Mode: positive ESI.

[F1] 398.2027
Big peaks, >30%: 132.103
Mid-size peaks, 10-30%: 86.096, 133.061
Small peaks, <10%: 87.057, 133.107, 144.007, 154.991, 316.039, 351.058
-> Small ions: 132.103 C6H14NO2+, 86.096 C5H12N+. Commonly read as 86.096 (leucine or isoleucine immonium), though other structures fit. Eluted at 0.4 min.

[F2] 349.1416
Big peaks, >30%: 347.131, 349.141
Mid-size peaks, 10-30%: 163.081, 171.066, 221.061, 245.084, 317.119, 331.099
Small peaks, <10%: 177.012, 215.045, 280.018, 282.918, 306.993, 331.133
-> Ion formula probably C20H22NaO4+. Another ion of the same compound would help confirm this. Eluted at 1.3 min.

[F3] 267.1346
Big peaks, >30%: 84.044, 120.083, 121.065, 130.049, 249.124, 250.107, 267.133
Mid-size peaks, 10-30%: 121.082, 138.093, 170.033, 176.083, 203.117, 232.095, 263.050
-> Ion C13H19N2O4+, likely [M+H]+ of C13H18N2O4; structure open. Estimated probability 0.84. Eluted at 1.3 min.
Possible structures for C13H18N2O4 [M+H]+ (probability): gamma-glutamyltyramine, NC(CCC(=O)NCCc1ccc(O)cc1)C(=O)O, p=20% | none of these, p=80%
Annotated peaks: 84.044: C4H6NO+ | 121.065: C8H9O+ | 130.049: C5H8NO3+ | 138.093: C8H12NO+ | 170.033: C6H6N2O4+• | 176.083: C11H12O2+• | 249.124: C13H17N2O3+ (H2O lost) | 250.107: C13H16NO4+ (NH3 lost) | 267.133: C13H19N2O4+ precursor

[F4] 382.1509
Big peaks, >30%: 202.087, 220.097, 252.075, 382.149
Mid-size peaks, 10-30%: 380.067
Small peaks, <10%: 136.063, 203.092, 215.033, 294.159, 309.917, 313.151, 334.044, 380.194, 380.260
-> Ion formula probably C18H24NO8+. Estimated probability 0.63. Eluted at 1.3 min.
Possible structures for C18H23NO8 [M+H]+ (probability): COc1cc(OC2OC(CO)C(O)C(O)C2O)cc2cc(CO)nc(C)c12, p=13% | none of these, p=87%
Annotated peaks: 202.087: C12H12NO2+ | 220.097: C12H14NO3+ | 382.149: C18H24NO8+ precursor

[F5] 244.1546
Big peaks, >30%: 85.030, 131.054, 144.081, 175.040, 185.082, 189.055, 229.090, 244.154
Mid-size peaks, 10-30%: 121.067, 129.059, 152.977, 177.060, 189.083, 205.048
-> Ion formula C12H22NO4+; adduct and structure open. A better scan would help confirm this. Much of the strong signal is not assigned to this ion. Eluted at 1.6 min.

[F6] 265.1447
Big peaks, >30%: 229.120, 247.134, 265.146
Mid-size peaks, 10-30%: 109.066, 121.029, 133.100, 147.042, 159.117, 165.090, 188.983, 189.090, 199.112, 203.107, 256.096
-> Losses from the precursor: H2O to 247.134. Small ions: 159.117 C12H15+. Eluted at 1.6 min.

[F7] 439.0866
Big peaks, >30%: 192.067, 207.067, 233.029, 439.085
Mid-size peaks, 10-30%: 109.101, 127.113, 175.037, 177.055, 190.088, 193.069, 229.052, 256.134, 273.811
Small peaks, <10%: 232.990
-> Small ions: 109.101 C8H13+. Eluted at 1.8 min.

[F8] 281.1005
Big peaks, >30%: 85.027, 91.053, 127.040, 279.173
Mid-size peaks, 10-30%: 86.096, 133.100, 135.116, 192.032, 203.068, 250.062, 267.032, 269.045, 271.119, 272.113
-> Small ions: 86.096 C5H12N+. Commonly read as 86.096 (leucine or isoleucine immonium), though other structures fit. Eluted at 2.2 min.

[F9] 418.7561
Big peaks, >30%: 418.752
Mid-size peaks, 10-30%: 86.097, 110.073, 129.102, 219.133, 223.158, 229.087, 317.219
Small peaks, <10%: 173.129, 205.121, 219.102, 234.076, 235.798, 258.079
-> Small ions: 173.129 C8H17N2O2+, 129.102 C6H13N2O+. Eluted at 2.2 min.

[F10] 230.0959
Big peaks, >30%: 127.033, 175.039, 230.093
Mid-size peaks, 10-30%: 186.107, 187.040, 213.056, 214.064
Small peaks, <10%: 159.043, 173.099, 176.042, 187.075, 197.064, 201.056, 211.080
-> Ion formula probably C9H16N3O2S+. A better scan would help confirm this. Eluted at 2.3 min.

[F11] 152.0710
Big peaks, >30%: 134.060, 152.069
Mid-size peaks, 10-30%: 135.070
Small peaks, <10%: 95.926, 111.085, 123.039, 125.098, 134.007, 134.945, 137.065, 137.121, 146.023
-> Losses from the precursor: H2O to 134.060. Ranked ion formulas (unconfirmed): C8H10NO2+ (score 0.15, explains 0%). Eluted at 2.3 min.

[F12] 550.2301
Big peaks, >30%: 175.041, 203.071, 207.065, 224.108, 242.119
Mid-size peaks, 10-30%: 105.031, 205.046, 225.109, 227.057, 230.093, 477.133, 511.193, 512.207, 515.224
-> Ion formula probably C27H36NO11+. Eluted at 2.7 min.

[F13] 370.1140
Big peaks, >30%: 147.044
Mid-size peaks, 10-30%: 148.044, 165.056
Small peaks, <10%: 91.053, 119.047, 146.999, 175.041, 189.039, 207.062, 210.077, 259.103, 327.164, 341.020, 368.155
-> Ion C16H20NO9+, likely [M+NH4]+ of C16H16O9; structure open. A better scan would help confirm this. Estimated probability 0.73. Eluted at 3.0 min.
Possible structures for C16H16O9 [M+NH4]+ (probability): COC(=O)CC(C(=O)O)C(OC(=O)C=Cc1ccc(O)cc1)C(=O)O, p=10% | COC(=O)C(CC(=O)O)C(OC(=O)C=Cc1ccc(O)cc1)C(=O)O (in silico), p=3% | none of these, p=87%
Annotated peaks: 147.044: C9H7O2+

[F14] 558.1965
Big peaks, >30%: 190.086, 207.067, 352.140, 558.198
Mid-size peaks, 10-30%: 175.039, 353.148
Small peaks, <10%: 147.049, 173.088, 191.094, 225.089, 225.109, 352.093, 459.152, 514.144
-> Ion formula probably C28H32NO11+. Estimated probability 0.76. Eluted at 3.0 min.
Annotated peaks: 175.039: C10H7O3+ | 190.086: C11H12NO2+ | 207.067: C11H11O4+ | 352.140: C17H22NO7+ | 353.148: C17H23NO7+• | 558.198: C28H32NO11+ precursor

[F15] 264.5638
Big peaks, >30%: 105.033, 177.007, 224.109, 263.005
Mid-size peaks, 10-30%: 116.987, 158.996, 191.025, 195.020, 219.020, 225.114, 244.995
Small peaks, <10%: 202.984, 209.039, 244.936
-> Unknown. Eluted at 3.2 min.

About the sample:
Source: Citrus sinensis
Instrument: maXis 4G
Preparation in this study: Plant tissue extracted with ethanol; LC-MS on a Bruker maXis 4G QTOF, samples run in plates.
Run details: hlb disease rating: 3; material: Roots; strain: Hamlin; genotype: rootstock: Swingle
Dataset: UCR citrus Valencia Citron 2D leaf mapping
